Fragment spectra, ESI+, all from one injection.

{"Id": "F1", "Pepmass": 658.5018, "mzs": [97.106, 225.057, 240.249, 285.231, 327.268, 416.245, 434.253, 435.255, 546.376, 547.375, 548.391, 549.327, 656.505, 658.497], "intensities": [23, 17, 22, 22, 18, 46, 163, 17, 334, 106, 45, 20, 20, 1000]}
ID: Tentative formulas, best first: C40H68NO6+, score 0.32. Elutes at 9.6 min.

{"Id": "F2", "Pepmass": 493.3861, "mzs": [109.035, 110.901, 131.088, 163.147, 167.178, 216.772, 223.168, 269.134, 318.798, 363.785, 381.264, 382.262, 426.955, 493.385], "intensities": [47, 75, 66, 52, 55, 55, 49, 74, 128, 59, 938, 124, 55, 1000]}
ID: Likely formula C28H54O5 ([M+Na]+, ion C28H54NaO5+). A better scan would help confirm this. Elutes at 9.6 min.
Ranked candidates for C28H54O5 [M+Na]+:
- 2-ethylhexyl 6-[6-(2-ethylhexoxy)-6-oxohexoxy]hexanoate, CCCCC(CC)COC(=O)CCCCCOCCCCCC(=O)OCC(CC)CCCC 0.17
- not listed 0.83
Fragment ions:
- m/z 493.385 C28H54NaO5+ precursor
- m/z 381.264 C20H38NaO5+ loss of C8H16
- m/z 167.178 C12H23+
- m/z 163.147 C12H19+

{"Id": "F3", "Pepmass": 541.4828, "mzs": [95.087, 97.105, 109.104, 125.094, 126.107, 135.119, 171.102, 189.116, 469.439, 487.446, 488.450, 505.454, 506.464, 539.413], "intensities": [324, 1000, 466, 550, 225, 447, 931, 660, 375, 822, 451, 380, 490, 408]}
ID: Best ion formula, uncertain: C33H65O5+. Much of the strong signal is not assigned to this ion. Elutes at 9.2 min.

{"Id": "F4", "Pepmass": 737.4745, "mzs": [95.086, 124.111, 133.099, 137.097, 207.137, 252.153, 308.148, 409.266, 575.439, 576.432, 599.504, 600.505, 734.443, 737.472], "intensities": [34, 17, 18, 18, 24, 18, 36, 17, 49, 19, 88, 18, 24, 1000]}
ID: Small ions: 137.097 C9H13O+, 95.086 C7H11+. Elutes at 9.5 min.

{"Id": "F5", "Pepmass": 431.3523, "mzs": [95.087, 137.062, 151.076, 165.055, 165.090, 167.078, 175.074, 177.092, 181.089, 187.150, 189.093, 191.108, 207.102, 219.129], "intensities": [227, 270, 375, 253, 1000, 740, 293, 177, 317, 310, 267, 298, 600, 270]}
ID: Best ion formula, uncertain: C28H47O3+. Much of the strong signal is not assigned to this ion. Elutes at 9.3 min.

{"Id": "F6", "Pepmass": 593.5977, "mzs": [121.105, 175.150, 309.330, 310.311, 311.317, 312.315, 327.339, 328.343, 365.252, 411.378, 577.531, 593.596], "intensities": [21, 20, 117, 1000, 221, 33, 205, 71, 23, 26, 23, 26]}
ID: Likely CCCCCCCCCCCCCCCCCC(=O)NCCNC(=O)CCCCCCCCCCCCCCCCC or a close isomer (C38H76N2O2, [M+H]+). Elutes at 9.6 min.
Ranked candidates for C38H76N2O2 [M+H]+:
- CCCCCCCCCCCCCCCCCC(=O)NCCNC(=O)CCCCCCCCCCCCCCCCC 0.73
- not listed 0.27
Fragment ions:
- m/z 327.339 C20H43N2O+
- m/z 310.311 C20H40NO+

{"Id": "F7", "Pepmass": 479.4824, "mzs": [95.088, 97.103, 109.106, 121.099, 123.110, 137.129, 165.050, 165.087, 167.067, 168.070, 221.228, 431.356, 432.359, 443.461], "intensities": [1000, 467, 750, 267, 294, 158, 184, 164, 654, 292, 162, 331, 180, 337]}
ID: Best ion formula, uncertain: C32H63O2+. Much of the strong signal is not assigned to this ion. Elutes at 9.3 min.

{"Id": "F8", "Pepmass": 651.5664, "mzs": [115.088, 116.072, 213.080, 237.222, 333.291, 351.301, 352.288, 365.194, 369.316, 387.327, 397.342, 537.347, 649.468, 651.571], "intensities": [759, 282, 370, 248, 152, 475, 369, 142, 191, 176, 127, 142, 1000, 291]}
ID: The ion is C39H75N2O5+. A better scan would help confirm this. Elutes at 9.4 min.

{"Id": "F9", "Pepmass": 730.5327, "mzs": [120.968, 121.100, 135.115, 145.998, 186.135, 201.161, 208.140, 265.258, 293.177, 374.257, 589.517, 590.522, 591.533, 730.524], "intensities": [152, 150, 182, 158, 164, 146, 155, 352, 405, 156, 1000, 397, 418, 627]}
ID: Neutral losses: C2H8NO4P to 589.517. Elutes at 9.4 min.

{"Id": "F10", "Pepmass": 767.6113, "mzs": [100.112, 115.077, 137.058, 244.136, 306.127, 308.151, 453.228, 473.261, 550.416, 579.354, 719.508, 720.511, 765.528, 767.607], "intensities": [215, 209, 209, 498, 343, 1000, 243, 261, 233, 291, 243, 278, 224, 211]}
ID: Small ions: 115.077 C6H11O2+, 100.112 C6H14N+. Elutes at 9.5 min.

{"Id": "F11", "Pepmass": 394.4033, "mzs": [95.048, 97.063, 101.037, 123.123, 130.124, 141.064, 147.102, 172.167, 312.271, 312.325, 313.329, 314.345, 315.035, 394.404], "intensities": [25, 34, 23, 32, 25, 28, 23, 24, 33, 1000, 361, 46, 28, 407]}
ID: Likely formula C26H51NO ([M+H]+, ion C26H52NO+). A better scan would help confirm this. Elutes at 9.3 min.
Ranked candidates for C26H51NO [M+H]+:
- CCCCCCCCCCCCCCCCCCCC(=O)NC1CCCCC1 (in silico) 0.11
- not listed 0.89
Fragment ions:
- m/z 394.404 C26H52NO+ precursor
- m/z 312.325 C20H42NO+ loss of C6H10

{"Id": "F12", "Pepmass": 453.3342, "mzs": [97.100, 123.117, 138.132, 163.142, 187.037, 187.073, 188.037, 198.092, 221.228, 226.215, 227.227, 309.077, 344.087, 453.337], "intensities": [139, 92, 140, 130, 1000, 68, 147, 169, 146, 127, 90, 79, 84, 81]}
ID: Best ion formula, uncertain: C28H46NaO3+. This ion alone may not settle the call. Elutes at 9.3 min.
Fragment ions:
- m/z 453.337 C28H46NaO3+ precursor
- m/z 221.228 C16H29+
- m/z 187.073 C10H12NaO2+
- m/z 187.037 C9H8NaO3+
- m/z 123.117 C9H15+
- m/z 97.100 C7H13+

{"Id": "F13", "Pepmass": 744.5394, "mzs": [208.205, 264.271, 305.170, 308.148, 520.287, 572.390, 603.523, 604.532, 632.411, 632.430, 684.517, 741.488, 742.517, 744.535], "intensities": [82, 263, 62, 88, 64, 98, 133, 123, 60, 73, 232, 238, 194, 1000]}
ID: Neutral losses: C2H4O2 to 684.517, C2H8NO4P to 603.523. Elutes at 9.4 min.

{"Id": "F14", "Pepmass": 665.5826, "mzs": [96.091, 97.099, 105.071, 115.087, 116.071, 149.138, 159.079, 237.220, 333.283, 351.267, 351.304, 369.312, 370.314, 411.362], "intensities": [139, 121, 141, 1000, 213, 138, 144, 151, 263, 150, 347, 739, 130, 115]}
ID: Best ion formula, uncertain: C40H77N2O5+. Elutes at 9.3 min.
Ranked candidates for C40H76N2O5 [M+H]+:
- CCCCCCCCCCCCCC(CC(=O)NC(CCCN)C(=O)O)OC(=O)CCCCCCCCCC1CC1CCCCCC 0.18
- CCCCCCCCCC=CCCCCCCCC(=O)OC(CCCCCCCC)CCCCCCC(=O)NC(CCCN)C(=O)O 0.11
- not listed 0.71
Fragment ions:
- m/z 369.312 C21H41N2O3+
- m/z 351.304 C26H39+
- m/z 237.220 C16H29O+
- m/z 159.079 C11H11O+
- m/z 116.071 C5H10NO2+
- m/z 115.087 C5H11N2O+
- m/z 105.071 C8H9+

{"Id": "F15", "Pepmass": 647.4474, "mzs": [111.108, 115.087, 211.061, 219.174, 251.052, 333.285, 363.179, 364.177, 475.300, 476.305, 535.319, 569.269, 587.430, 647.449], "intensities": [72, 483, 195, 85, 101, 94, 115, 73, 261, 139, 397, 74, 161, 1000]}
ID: Neutral losses: C2H4O2 to 587.430. Small ions: 115.087 C5H11N2O+. Elutes at 9.5 min.

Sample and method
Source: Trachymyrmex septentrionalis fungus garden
Mass spectrometer: maXis
Latitude and longitude as deposited: 35.86 N, 78.76 W
Extract: dichloromethane-methanol 2:1
Method: reverse phase C18, ESI positive, maXis Q-TOF
Material: fungus garden
Data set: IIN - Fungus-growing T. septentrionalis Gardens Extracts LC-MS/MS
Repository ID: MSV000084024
